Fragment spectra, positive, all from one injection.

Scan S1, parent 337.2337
S, 40-100% | 57.0325 / 67.0546 [C5H7+] / 81.0681 / 135.1147
M, 10-40% | 71.0504 / 91.0516 / 127.0783 / 151.0727 [C7H12NaO2+] / 151.1079
W, 0-10% | 57.0658 / 67.0906 / 81.0946 / 93.0660 / 139.0029 / 261.1767
Annotation: Ion formula probably C18H34NaO4+. Retention 614 s.

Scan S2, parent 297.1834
S, 40-100% | 81.0690 [C6H9+] / 91.0539 [C7H7+] / 119.0853 [C9H11+] / 133.1000 / 181.0995 / 184.1218
M, 10-40% | 55.0179 [C3H3O+] / 55.0547 [C4H7+] / 79.0540 [C6H7+] / 93.0705 [C7H9+] / 95.0853 [C7H11+] / 105.0694 [C8H9+] / 145.1009 [C11H13+] / 157.0994 / 170.1066 / 187.1119 [C13H15O+] / 208.1224 / 227.1059 [C15H15O2+ (C5H10 lost)]
Annotation: Likely formula C20H24O2 ([M+H]+, ion C20H25O2+). Retention 608 s.
Candidates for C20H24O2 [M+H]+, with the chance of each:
32% Exemestane, C=C1CC2C(CCC3(C)C(=O)CCC23)C2(C)C=CC(=O)C=C12
68% something else

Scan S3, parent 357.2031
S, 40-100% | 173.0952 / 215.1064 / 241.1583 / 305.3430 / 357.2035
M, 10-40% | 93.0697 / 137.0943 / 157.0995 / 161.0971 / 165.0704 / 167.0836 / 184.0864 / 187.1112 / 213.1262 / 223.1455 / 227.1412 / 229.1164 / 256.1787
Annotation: Low-mass fragments fit 93.0697 C7H9+. No confident formula. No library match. Retention 614 s.

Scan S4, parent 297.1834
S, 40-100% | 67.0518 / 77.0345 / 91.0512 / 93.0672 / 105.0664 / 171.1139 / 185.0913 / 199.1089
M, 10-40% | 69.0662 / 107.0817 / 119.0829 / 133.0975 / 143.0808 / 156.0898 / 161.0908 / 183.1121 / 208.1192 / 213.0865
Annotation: Ion formula probably C20H25O2+. Much of the strong signal is not assigned to this ion. Retention 607 s.

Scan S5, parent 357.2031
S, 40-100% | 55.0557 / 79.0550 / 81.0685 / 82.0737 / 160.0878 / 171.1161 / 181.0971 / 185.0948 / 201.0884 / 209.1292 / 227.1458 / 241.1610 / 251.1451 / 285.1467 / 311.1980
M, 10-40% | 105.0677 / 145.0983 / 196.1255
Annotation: Low-mass fragments fit 171.1161 C13H15+, 79.0550 C6H7+. No confident formula. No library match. Retention 612 s.

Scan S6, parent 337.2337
S, 40-100% | 45.0328 [C2H5O+] / 67.0535 [C5H7+] / 91.0563 / 93.0694 [C7H9+] / 96.0508
M, 10-40% | 85.9257 / 105.0688 / 107.0838 / 125.0935 [C6H14NaO+] / 273.9904 / 312.1282 / 337.2383 [C18H34NaO4+ (precursor)]
W, 0-10% | 59.0491 [C3H7O+] / 67.0759 / 91.0945
Annotation: Ion formula probably C18H34NaO4+. A better scan would help confirm this. Retention 613 s.

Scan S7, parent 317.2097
S, 40-100% | 55.0544 [C4H7+] / 67.0540 [C5H7+] / 69.0695 [C5H9+] / 71.0492 [C4H7O+] / 81.0690 [C6H9+] / 93.0694 [C7H9+] / 95.0857 [C7H11+] / 99.0442 [C5H7O2+] / 105.0688 / 107.0867 / 109.1012 [C8H13+] / 119.0859 [C9H11+] / 121.1003 / 133.1000 / 149.0960 [C10H13O+] / 169.1001
M, 10-40% | 79.0530 / 97.1014 [C7H13+]
Annotation: Likely formula C20H28O3 ([M+H]+, ion C20H29O3+). Retention 611 s.
Candidates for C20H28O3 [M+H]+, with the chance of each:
23% hydroxyretinoate, CC(C=CC1=C(C)C(O)CCC1(C)C)=CC=CC(C)=CC(=O)O
5% Spongia-13(16),14-dien-19-oic acid, CC1(C(=O)O)CCCC2(C)C1CCC1(C)c3cocc3CCC12
72% something else

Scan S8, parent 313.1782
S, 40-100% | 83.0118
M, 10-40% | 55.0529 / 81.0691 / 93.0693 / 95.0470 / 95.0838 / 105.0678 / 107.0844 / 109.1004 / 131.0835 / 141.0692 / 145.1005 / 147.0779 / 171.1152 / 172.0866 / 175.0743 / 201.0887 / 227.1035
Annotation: Ion formula C20H25O3+; adduct and structure open. A better scan would help confirm this. Retention 606 s.

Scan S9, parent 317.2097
S, 40-100% | 81.0705 [C6H9+] / 93.0706 [C7H9+] / 105.0690 [C8H9+] / 119.0851 [C9H11+] / 123.1164 [C9H15+] / 133.1018 [C10H13+] / 143.0847 [C11H11+] / 145.1018 [C11H13+]
M, 10-40% | 55.0546 [C4H7+] / 57.0333 [C3H5O+] / 67.0536 [C5H7+] / 69.0700 [C5H9+] / 109.1002 [C8H13+] / 121.0626 / 121.0999 / 131.0839 / 149.1307 / 175.1117 [C12H15O+]
Annotation: Likely formula C20H28O3 ([M+H]+, ion C20H29O3+). Retention 610 s.

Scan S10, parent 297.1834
S, 40-100% | 55.0533 [C4H7+] / 67.0543 [C5H7+] / 69.0332 [C4H5O+] / 69.0689 / 77.0389 [C6H5+] / 79.0529 / 105.0699 [C8H9+] / 121.0647 [C8H9O+] / 121.0999 / 141.0683 / 143.0848 [C11H11+] / 157.1004 [C12H13+] / 172.0882 [C12H12O+•] / 179.0839 / 185.0951 / 194.1079 / 199.1115 [C14H15O+ (C6H10O lost)] / 212.1176
Annotation: Tentatively Exemestane, C=C1CC2C(CCC3(C)C(=O)CCC23)C2(C)C=CC(=O)C=C12 (C20H24O2, [M+H]+). Retention 605 s.
Candidates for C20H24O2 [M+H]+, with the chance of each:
56% Exemestane, C=C1CC2C(CCC3(C)C(=O)CCC23)C2(C)C=CC(=O)C=C12
44% something else

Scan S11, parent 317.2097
S, 40-100% | 55.0541 [C4H7+] / 69.0336 [C4H5O+] / 91.0545 [C7H7+] / 93.0699 [C7H9+] / 95.0855 [C7H11+] / 105.0696 [C8H9+] / 107.0852 [C8H11+] / 109.1011 [C8H13+] / 119.0846 [C9H11+] / 121.1016 / 133.1010 [C10H13+] / 135.0794 / 145.1010 [C11H13+] / 173.0948
M, 10-40% | 67.0546 [C5H7+] / 81.0697 [C6H9+] / 131.0848 [C10H11+] / 143.0843
Annotation: Likely formula C20H28O3 ([M+H]+, ion C20H29O3+). Class: Prenol lipids. Retention 615 s.
Candidates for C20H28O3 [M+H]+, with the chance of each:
15% CC(C)c1ccc2c(c1)C(O)CC1C(C)(C(=O)O)CCCC21C
10% C=CC1(C)CC2CCC3C(C)(C(=O)O)CCCC3(C)C2=CC1=O
7% hydroxyretinoate, CC(C=CC1=C(C)C(O)CCC1(C)C)=CC=CC(C)=CC(=O)O
4% 5,6-epoxyretinoate, CC(C=CC12OC1(C)CCCC2(C)C)=CC=CC(C)=CC(=O)O
4% C=C1CCC2C(C)(C)C(=O)CCC2(C)C1CCC1=CC(=O)OC1
60% something else

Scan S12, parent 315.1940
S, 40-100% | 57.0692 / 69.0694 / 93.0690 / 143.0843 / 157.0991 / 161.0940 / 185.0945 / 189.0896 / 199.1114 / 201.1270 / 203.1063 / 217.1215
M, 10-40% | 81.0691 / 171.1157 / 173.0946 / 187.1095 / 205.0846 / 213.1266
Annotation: Ion formula C20H27O3+; adduct and structure open. A better scan would help confirm this. Retention 605 s.

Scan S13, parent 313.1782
S, 40-100% | 83.0130 [C4H3O2+]
M, 10-40% | 55.0531 / 57.0706 [C4H9+] / 67.0538 [C5H7+] / 79.0535 [C6H7+] / 85.0290 [C4H5O2+] / 91.0536 [C7H7+] / 93.0688 / 95.0872 / 109.0662 / 121.0640 [C8H9O+] / 143.0838 / 147.1148 / 160.0868 / 173.0949 / 191.0683 / 191.1075 [C12H15O2+] / 201.0894
Annotation: Ion formula probably C20H25O3+. Retention 611 s.

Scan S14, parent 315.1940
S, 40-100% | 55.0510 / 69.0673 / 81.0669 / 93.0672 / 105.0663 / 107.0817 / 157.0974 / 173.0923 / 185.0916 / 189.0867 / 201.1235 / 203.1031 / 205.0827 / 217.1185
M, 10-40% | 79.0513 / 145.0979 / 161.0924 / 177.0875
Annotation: Ion formula C20H27O3+; adduct and structure open. A better scan would help confirm this. Much of the strong signal is not assigned to this ion. Retention 606 s.

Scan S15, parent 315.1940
S, 40-100% | 55.0541 [C4H7+] / 57.0701 [C4H9+] / 67.0547 [C5H7+] / 69.0336 [C4H5O+] / 69.0698 [C5H9+] / 81.0698 [C6H9+] / 93.0700 [C7H9+] / 95.0852 [C7H11+] / 105.0693 [C8H9+] / 173.0945 / 201.1271 [C14H17O+] / 217.1205
M, 10-40% | 79.0541 [C6H7+] / 133.0997 / 157.1009 [C12H13+] / 159.1169 [C12H15+] / 161.0960 [C11H13O+] / 189.0898
Annotation: Likely formula C20H26O3 ([M+H]+, ion C20H27O3+). Retention 607 s.

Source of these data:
Organism: Sandwithia guyanensis
Acquired on: 6520 Quadrupole Time-of-Flight LC/MS
Preparation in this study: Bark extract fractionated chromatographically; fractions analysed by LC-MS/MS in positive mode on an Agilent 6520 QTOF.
This injection: fraction: F5; material: bark
Data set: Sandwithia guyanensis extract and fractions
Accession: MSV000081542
